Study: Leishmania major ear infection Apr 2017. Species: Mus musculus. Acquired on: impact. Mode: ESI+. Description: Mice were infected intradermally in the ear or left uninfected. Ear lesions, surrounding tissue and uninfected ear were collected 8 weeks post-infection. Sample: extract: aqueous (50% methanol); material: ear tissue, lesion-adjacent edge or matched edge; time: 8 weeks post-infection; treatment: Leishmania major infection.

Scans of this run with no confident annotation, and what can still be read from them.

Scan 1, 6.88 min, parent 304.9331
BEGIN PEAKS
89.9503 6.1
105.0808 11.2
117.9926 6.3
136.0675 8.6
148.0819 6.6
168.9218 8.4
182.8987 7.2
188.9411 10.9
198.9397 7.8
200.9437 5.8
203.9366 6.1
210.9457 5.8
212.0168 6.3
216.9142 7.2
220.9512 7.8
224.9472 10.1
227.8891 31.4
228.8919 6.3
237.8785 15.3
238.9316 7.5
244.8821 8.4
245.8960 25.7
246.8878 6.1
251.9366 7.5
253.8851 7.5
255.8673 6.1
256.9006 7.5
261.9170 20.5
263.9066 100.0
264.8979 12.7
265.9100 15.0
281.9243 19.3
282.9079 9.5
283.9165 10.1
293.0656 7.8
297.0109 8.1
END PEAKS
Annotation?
Likely inorganic or metal-containing ion. A better scan would help confirm this.

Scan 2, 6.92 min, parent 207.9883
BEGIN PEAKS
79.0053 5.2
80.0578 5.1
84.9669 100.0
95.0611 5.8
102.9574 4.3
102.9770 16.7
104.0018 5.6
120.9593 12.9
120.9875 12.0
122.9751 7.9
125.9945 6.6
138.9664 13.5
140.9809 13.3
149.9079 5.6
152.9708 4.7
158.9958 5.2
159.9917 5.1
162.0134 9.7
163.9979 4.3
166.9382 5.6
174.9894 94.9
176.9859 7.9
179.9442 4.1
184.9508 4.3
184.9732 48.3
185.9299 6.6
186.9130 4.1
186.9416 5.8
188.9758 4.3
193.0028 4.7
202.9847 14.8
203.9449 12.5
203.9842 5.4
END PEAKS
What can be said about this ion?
Likely inorganic or metal-containing ion.

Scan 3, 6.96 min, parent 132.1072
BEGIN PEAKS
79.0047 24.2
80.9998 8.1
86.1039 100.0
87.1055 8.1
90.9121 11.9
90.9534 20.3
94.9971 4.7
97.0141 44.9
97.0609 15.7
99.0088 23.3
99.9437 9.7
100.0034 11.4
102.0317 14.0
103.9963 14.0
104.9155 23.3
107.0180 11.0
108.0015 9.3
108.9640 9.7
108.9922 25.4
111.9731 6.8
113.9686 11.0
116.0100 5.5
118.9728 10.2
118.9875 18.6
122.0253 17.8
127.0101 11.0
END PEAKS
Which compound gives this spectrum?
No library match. Formula: undetermined.

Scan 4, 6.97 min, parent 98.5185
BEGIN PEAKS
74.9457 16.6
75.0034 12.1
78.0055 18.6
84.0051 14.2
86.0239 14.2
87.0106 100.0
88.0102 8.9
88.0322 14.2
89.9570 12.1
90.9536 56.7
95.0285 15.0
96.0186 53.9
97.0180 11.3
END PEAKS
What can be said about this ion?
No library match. Formula: undetermined.

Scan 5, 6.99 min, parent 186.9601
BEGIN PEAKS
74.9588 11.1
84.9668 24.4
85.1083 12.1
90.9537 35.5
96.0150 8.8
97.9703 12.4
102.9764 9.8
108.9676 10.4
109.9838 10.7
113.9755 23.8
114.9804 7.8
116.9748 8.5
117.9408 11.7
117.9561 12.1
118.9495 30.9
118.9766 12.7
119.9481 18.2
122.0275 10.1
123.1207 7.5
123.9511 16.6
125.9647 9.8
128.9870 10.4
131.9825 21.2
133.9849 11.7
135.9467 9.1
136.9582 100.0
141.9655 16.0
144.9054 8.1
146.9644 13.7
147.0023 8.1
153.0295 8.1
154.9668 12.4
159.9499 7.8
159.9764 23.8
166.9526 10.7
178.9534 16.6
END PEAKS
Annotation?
Likely inorganic or metal-containing ion. A better scan would help confirm this.
